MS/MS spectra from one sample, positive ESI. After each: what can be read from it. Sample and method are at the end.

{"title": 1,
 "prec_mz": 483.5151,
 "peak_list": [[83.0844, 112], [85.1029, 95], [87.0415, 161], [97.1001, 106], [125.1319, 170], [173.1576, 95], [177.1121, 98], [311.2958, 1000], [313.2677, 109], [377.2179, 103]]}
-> Small ions: 125.1319 C9H17+, 97.1001 C7H13+, 83.0844 C6H11+. No formula scored well. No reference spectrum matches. RT 7.9 min.

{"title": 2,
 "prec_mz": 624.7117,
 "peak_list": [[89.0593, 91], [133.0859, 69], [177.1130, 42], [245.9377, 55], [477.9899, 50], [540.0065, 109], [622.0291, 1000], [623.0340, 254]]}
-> Small ions: 133.0859 C6H13O3+, 89.0593 C4H9O2+. No formula scored well. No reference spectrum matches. RT 6.1 min.

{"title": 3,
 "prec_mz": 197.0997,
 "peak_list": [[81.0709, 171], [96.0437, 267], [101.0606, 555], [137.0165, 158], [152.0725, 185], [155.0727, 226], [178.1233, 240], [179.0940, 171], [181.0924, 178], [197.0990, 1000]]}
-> No formula scored well. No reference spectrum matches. RT 0.5 min.

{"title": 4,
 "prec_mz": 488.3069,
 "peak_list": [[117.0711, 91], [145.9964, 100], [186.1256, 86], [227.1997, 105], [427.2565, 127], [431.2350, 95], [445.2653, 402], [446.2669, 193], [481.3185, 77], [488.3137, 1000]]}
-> No formula scored well. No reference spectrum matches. RT 6.6 min.

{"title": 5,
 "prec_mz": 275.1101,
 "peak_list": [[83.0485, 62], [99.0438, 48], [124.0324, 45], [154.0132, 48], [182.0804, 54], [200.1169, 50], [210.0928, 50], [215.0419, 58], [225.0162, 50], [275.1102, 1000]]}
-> Best ion formula, uncertain: C10H20NaO7+. This ion alone may not settle the call. RT 1.7 min.

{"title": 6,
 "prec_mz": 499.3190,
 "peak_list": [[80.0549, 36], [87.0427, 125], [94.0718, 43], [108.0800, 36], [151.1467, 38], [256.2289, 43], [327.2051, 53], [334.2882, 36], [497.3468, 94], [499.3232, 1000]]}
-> Small ions: 108.0800 C7H10N+. No formula scored well. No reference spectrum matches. RT 7.4 min.

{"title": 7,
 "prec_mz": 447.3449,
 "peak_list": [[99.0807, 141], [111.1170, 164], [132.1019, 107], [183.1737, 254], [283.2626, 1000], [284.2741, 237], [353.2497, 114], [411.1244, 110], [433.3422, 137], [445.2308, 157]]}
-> Small ions: 132.1019 C6H14NO2+, 111.1170 C8H15+, 99.0807 C6H11O+. No formula scored well. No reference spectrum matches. RT 7.5 min.

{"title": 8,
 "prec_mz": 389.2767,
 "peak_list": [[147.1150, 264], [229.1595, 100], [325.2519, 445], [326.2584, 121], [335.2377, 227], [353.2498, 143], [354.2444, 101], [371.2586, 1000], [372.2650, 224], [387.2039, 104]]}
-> No formula scored well. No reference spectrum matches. RT 5.2 min.

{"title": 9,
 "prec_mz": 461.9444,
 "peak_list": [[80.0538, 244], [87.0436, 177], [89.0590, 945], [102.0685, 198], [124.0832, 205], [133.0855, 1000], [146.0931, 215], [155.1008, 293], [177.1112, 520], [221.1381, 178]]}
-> Small ions: 89.0590 C4H9O2+, 87.0436 C4H7O2+. Commonly read as 89.0590 (polyethylene glycol unit), though other structures fit. No formula scored well. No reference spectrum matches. RT 3.7 min.

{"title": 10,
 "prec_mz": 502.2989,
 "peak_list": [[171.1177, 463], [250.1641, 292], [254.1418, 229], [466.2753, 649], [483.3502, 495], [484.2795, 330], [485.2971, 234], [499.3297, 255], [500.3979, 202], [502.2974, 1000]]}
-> Losses from the precursor: 2 H2O to 466.2753. No formula scored well. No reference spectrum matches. RT 4.4 min.

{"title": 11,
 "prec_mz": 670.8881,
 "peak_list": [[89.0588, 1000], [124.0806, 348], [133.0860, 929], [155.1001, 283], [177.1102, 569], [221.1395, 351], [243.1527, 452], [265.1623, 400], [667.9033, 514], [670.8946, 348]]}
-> Small ions: 133.0860 C6H13O3+, 89.0588 C4H9O2+. Commonly read as 133.0860 (polyethylene glycol unit), 89.0588 (polyethylene glycol unit), though other structures fit. No formula scored well. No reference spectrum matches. RT 3.7 min.

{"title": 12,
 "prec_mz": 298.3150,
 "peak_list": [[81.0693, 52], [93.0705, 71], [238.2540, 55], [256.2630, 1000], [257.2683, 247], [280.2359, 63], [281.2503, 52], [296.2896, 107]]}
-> Small ions: 93.0705 C7H9+, 81.0693 C6H9+. No formula scored well. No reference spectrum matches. RT 7.8 min.

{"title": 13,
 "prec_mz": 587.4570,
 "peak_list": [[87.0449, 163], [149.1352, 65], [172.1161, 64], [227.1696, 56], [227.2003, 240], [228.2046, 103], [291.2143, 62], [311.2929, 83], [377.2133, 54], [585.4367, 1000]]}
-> Small ions: 87.0449 C4H7O2+. No formula scored well. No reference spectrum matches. RT 8.5 min.

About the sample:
Sample origin: Homo sapiens
Instrument: maXis impact HD
Study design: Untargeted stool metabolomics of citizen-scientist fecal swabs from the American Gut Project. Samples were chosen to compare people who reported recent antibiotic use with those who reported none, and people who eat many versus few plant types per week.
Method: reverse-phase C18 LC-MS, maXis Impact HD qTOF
Material: stool (fecal swab)
Extract: 90% ethanol-water
Dataset: American Gut Phase 1 - Metabolomics
Tags: human, stool, fecal, metabolome
